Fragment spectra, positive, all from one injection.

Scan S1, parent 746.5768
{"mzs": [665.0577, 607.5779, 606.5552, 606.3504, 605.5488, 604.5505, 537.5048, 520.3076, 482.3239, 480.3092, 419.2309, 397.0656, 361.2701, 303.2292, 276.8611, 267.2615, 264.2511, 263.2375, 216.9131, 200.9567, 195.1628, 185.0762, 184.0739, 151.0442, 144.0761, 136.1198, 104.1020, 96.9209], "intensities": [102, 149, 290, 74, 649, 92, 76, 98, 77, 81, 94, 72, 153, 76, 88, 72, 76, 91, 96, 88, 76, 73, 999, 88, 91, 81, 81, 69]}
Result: Fragments with one fitting formula: 144.0761 C5H10N3O2+. Retention time: 13.2 min.

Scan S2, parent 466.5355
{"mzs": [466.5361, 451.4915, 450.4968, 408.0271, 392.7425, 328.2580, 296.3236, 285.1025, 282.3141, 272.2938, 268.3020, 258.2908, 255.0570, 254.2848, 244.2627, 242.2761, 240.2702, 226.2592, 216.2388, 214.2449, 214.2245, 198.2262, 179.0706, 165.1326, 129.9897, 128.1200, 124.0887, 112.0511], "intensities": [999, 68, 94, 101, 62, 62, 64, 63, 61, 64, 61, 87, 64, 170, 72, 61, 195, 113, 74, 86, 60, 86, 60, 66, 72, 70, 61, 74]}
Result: Tentative composition C32H68N+. Retention time: 11.7 min.

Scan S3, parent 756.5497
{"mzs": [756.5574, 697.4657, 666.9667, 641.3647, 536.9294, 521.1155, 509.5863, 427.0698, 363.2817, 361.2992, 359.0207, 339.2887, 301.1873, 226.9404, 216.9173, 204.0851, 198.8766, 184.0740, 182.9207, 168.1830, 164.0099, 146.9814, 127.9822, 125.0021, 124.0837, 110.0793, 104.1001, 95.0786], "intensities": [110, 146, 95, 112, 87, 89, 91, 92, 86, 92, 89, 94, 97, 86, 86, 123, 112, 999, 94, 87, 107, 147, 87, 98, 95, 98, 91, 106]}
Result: Likely formula C42H78NO8P ([M+H]+, ion C42H79NO8P+). Class: Glycerophospholipids. A better scan would help confirm this. Retention time: 13.1 min.

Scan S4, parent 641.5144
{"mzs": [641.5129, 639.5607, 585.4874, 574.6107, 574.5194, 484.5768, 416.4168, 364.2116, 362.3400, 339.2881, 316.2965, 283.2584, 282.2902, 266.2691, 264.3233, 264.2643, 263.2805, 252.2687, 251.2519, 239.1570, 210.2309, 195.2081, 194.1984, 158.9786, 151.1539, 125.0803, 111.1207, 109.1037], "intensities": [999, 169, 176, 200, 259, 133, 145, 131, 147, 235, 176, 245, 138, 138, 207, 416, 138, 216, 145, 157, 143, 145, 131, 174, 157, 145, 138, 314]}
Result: Tentative composition C39H70NaO5+. This ion alone may not settle the call. Some main peaks are unassigned, so the spectrum may be mixed. Retention time: 11.6 min.

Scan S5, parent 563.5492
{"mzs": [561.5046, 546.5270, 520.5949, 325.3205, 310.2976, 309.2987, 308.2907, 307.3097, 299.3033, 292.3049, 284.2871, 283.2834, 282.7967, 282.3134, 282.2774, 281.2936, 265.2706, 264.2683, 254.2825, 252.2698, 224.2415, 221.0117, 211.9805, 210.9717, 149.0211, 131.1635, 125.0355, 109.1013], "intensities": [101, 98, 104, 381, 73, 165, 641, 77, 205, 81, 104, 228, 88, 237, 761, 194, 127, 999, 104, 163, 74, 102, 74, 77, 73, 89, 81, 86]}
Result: Tentative composition C36H71N2O2+. Retention time: 12.1 min.

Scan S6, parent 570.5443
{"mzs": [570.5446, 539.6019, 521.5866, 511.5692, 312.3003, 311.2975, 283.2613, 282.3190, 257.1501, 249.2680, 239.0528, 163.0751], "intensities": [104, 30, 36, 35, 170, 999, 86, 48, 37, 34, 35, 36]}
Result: Tentative composition C35H72NO4+. A better scan would help confirm this. Retention time: 11.8 min.

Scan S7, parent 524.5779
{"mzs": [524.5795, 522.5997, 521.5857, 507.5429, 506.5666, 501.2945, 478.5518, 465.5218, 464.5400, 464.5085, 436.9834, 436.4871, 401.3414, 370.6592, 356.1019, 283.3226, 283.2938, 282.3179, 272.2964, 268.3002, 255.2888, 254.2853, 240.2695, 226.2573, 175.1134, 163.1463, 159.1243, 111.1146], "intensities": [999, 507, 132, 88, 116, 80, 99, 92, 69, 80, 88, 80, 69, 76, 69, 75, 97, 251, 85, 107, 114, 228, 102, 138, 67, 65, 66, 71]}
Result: Precursor loses H2O to 506.5666. Tentative composition C35H74NO+. A better scan would help confirm this. Retention time: 12.7 min.

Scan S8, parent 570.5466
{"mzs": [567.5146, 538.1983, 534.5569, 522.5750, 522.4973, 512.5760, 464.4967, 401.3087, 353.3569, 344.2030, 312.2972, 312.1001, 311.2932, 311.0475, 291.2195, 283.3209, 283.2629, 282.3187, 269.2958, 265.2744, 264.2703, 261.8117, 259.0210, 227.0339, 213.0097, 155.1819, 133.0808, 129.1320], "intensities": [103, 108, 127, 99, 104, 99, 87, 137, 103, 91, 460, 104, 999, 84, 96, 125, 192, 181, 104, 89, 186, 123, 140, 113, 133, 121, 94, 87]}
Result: Tentative composition C35H72NO4+. A better scan would help confirm this. Retention time: 12.3 min.

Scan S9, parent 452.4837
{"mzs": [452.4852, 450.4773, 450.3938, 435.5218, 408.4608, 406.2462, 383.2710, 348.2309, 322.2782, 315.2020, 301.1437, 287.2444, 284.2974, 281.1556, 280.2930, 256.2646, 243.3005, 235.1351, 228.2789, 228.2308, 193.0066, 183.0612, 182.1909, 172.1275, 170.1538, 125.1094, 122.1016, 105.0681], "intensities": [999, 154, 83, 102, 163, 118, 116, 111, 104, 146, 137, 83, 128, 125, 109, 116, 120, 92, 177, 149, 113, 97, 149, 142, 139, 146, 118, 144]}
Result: Tentative composition C30H62NO+. A better scan would help confirm this. Some main peaks are unassigned, so the spectrum may be mixed. Retention time: 11.8 min.

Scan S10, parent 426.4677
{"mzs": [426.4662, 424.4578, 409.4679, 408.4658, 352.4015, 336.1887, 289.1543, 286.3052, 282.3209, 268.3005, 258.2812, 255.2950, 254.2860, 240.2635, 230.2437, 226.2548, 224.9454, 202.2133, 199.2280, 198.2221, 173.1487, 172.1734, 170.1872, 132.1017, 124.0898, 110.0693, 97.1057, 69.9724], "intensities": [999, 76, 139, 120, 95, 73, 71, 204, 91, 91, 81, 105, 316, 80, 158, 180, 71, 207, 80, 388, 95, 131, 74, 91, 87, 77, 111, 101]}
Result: Tentative composition C28H60NO+. A better scan would help confirm this. Retention time: 11.7 min.

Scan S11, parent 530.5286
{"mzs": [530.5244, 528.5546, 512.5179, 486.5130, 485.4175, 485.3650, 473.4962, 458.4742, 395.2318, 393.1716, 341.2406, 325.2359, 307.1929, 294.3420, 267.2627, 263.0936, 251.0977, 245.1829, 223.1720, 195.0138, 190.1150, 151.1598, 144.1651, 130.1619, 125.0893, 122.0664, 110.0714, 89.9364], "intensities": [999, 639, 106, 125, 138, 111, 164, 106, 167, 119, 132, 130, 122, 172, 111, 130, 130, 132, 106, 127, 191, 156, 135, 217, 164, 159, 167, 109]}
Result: Precursor loses H2O to 512.5179. Tentative composition C34H69NNaO+. This ion alone may not settle the call. Some main peaks are unassigned, so the spectrum may be mixed. Retention time: 12.6 min.

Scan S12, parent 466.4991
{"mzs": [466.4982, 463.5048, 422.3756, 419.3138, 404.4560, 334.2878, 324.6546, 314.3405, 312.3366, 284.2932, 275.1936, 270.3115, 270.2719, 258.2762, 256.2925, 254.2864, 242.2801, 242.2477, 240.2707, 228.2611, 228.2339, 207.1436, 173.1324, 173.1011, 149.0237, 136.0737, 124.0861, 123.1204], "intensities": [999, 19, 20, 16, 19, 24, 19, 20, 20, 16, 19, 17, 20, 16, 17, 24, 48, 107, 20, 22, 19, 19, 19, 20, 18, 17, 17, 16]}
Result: Tentative composition C31H64NO+. Retention time: 12.6 min.

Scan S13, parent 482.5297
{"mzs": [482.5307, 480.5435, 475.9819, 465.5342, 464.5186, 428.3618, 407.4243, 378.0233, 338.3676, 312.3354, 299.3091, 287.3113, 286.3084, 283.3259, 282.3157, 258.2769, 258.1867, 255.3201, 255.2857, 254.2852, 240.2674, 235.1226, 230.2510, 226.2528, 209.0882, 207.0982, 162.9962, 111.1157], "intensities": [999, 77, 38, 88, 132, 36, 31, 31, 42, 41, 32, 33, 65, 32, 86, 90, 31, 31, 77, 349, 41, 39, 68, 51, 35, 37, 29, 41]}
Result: Precursor loses H2O to 464.5186. Likely formula C32H67NO ([M+H]+, ion C32H68NO+). Class: Organonitrogen compounds. A better scan would help confirm this. Retention time: 12.8 min.
Candidates for C32H67NO [M+H]+, with the chance of each: N-hexadecylhexadecan-1-amine oxide, CCCCCCCCCCCCCCCC[NH+]([O-])CCCCCCCCCCCCCCCC (24%); other (76%)

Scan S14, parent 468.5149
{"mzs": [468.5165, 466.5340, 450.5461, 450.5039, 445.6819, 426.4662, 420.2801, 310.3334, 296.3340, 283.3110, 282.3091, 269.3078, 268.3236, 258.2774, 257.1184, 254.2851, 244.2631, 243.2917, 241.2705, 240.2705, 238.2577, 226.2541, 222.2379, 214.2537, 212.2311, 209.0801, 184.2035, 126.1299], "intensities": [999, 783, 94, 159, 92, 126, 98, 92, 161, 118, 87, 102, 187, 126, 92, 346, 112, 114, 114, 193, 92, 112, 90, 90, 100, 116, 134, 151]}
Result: Precursor loses H2O to 450.5039, C3H6 to 426.4662. Retention time: 11.8 min.

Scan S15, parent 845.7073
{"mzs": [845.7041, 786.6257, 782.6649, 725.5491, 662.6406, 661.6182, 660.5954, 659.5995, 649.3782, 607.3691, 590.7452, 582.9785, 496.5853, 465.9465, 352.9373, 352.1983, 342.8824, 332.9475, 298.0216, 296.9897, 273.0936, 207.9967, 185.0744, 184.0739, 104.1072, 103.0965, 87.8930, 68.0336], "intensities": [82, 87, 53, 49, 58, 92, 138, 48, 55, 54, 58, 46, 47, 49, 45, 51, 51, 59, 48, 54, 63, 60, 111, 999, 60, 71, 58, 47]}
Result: Tentatively the lipid SM 43:1;O3 (C48H97N2O7P, [M+H]+). Retention time: 13.2 min.

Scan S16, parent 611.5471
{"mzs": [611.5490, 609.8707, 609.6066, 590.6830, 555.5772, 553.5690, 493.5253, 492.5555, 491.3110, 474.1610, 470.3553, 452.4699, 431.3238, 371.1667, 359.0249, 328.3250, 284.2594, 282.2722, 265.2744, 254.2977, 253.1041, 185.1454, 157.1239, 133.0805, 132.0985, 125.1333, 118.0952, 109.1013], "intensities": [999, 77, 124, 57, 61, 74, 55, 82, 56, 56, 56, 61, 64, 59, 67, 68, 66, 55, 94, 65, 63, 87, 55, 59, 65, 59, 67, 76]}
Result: Tentative composition C38H72N2NaO2+. This ion alone may not settle the call. Retention time: 12.0 min.

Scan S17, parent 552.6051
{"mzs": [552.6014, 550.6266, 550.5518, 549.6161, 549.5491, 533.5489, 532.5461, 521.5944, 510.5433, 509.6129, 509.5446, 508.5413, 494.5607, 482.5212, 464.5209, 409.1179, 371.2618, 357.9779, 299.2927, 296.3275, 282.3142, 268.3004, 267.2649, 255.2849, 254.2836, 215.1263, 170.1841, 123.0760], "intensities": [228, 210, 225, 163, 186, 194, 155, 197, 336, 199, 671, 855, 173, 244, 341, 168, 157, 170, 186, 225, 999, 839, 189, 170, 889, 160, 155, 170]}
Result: Tentative composition C37H78NO+. A better scan would help confirm this. Some main peaks are unassigned, so the spectrum may be mixed. Retention time: 12.7 min.

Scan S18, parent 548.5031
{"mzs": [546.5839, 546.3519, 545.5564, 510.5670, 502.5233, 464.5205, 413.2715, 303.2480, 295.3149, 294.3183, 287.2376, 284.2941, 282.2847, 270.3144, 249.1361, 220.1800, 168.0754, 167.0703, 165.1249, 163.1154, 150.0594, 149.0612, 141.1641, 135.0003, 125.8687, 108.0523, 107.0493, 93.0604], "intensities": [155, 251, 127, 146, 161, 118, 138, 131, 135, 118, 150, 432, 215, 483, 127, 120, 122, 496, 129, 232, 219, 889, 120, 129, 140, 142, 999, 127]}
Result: Tentative composition C35H66NO3+. Some main peaks are unassigned, so the spectrum may be mixed. Retention time: 11.7 min.

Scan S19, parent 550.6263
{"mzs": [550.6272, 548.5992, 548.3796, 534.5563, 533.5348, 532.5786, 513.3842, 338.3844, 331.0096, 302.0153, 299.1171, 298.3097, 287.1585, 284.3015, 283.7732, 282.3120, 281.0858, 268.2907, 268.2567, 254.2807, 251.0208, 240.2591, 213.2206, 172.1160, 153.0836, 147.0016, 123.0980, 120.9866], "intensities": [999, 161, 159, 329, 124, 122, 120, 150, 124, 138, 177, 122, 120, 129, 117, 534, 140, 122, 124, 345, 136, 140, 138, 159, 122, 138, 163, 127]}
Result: Tentative composition C38H80N+. A better scan would help confirm this. Some main peaks are unassigned, so the spectrum may be mixed. Retention time: 13.0 min.

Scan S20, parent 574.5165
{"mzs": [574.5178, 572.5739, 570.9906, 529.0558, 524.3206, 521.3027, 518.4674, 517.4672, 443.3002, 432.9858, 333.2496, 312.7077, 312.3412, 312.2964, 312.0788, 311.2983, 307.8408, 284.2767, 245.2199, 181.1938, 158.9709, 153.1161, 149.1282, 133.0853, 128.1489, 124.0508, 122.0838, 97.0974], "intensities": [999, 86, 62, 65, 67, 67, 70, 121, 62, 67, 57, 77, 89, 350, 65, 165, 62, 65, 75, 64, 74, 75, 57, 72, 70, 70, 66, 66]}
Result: The ion is C35H69NNaO3+. This ion alone may not settle the call. Retention time: 11.5 min.

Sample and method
Organism listed for the study: Pseudomonas aeruginosa group
Acquired on: maXis
Health: cystic fibrosis
Setting: pH 8
Material: sputum culture in artificial CF medium
Dataset: WinCF pH Experiments
